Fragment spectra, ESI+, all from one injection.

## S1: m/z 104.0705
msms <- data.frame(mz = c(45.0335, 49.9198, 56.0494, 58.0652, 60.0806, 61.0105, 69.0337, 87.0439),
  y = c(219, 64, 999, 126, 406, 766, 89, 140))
Precursor loses NH3 to 87.0439, CO2 to 60.0806, CH2O2 to 58.0652. Assigned ions: 60.0806 C3H10N+, 56.0494 C3H6N+, 45.0335 C2H5O+. Likely formula C4H9NO2 ([M+H]+, ion C4H10NO2+). Retention 5.0 min. Energy setting: 50.
Candidates for C4H9NO2 [M+H]+, with the chance of each: (3-aminooxetan-3-yl)methanol, NC1(CO)COC1 0.11 | something else 0.89

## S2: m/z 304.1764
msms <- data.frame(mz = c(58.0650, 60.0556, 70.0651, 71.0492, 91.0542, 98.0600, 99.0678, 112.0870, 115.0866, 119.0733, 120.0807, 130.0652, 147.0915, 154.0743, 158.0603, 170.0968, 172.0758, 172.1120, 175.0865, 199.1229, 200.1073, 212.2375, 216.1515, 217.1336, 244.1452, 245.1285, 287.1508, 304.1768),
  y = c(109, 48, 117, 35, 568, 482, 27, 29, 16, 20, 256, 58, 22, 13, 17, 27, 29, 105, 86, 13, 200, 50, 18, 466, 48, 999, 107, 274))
Precursor loses NH3 to 287.1508. Main product ions: 245.1285 C14H17N2O2+, 98.0600 C5H8NO+, 91.0542 C7H7+. [M+H]+ of C15H21N5O2; probably N=C(N)NCCCC1NC(=O)C(Cc2ccccc2)NC1=O or a near isomer. Class: Carboxylic acids and derivatives. Retention 5.0 min. Energy setting: 50.
Candidates for C15H21N5O2 [M+H]+, with the chance of each: N=C(N)NCCCC1NC(=O)C(Cc2ccccc2)NC1=O 0.77 | something else 0.23

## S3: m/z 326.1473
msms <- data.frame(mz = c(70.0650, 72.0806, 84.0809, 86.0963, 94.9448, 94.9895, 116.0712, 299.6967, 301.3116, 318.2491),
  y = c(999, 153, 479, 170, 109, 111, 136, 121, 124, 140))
Likely formula C13H25N3O4 ([M+K]+, ion C13H25KN3O4+). This ion alone may not settle the call. Retention 5.0 min. Energy setting: 50.

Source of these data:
Species: Escherichia coli
Mass spectrometer: Thermo Orbitrap Exploris 240
Dose: 4x MIC
Strain: clinical isolate
Time: 0 h
Material: culture supernatant
Data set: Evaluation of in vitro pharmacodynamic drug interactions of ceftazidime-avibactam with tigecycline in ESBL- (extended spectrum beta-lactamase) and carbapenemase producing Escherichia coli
